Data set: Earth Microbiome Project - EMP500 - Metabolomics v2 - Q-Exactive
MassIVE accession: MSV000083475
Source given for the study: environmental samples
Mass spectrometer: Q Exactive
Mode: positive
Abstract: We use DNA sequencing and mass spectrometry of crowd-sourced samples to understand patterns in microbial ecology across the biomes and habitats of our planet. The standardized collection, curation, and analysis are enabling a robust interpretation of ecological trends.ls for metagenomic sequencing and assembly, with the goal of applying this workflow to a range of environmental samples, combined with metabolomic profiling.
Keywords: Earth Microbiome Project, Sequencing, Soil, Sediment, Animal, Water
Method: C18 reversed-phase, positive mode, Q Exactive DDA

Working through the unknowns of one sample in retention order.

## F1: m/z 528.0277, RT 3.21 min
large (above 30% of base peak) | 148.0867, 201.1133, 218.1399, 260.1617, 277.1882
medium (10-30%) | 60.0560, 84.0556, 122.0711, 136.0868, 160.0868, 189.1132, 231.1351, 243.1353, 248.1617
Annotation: Fragments with one fitting formula: 160.0868 C9H10N3+, 148.0867 C8H10N3+, 136.0868 C7H10N3+, 122.0711 C6H8N3+, 84.0556 C3H6N3+.

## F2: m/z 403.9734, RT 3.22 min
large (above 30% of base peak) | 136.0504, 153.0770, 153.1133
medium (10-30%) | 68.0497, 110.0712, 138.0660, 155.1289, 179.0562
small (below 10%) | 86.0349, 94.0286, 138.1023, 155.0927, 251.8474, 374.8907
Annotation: Fragments with one fitting formula: 155.1289 C7H15N4+, 155.0927 C6H11N4O+, 153.1133 C7H13N4+, 153.0770 C6H9N4O+, 138.1023 C7H12N3+, 138.0660 C6H8N3O+, 110.0712 C5H8N3+, 68.0497 C4H6N+.

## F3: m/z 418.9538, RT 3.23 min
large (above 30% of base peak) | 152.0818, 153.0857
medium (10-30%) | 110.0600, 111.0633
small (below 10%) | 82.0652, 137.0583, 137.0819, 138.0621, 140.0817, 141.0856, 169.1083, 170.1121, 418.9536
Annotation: Fragments with one fitting formula: 169.1083 C7H13N4O+, 152.0818 C7H10N3O+, 140.0817 C6H10N3O+, 110.0600 C6H8NO+, 82.0652 C5H8N+.

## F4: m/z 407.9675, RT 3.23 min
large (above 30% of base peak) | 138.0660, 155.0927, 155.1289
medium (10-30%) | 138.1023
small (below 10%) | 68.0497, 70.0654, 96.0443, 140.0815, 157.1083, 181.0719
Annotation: Fragments with one fitting formula: 157.1083 C6H13N4O+, 155.1289 C7H15N4+, 155.0927 C6H11N4O+, 138.1023 C7H12N3+, 138.0660 C6H8N3O+, 96.0443 C5H6NO+, 68.0497 C4H6N+.

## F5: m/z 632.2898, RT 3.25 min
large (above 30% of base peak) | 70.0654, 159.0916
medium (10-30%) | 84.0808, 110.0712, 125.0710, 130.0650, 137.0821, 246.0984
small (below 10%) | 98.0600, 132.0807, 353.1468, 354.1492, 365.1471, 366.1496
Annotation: Tentative composition C28H43N5NaO10+. This ion alone may not settle the call.
Fragment ions: 70.0654 = C4H8N+; 84.0808 = C5H10N+; 98.0600 = C5H8NO+; 110.0712 = C5H8N3+; 125.0710 = C6H9N2O+; 130.0650 = C9H8N+; 132.0807 = C9H10N+; 137.0821 = C6H9N4+; 159.0916 = C10H11N2+; 246.0984 = C11H12N5O2+; 353.1468 = C18H22N2NaO4+; 354.1492 = C12H24N3O9+; 365.1471 = C19H22N2NaO4+; 366.1496 = C13H24N3O9+

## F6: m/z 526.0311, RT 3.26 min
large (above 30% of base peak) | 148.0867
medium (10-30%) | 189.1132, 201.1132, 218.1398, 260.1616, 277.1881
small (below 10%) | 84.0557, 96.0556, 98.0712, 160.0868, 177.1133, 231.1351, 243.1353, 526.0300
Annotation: Fragments with one fitting formula: 160.0868 C9H10N3+, 148.0867 C8H10N3+, 98.0712 C4H8N3+, 96.0556 C4H6N3+, 84.0557 C3H6N3+.

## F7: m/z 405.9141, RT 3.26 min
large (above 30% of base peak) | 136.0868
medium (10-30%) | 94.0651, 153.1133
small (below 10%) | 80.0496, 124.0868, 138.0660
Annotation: Fragments with one fitting formula: 153.1133 C7H13N4+, 138.0660 C6H8N3O+, 136.0868 C7H10N3+, 124.0868 C6H10N3+, 94.0651 C6H8N+, 80.0496 C5H6N+.

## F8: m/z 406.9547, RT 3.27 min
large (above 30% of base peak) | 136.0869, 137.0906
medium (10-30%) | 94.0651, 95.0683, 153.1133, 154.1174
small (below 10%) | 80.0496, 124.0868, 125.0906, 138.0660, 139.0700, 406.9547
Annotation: Fragments with one fitting formula: 153.1133 C7H13N4+, 138.0660 C6H8N3O+, 136.0869 C7H10N3+, 124.0868 C6H10N3+, 94.0651 C6H8N+, 80.0496 C5H6N+.
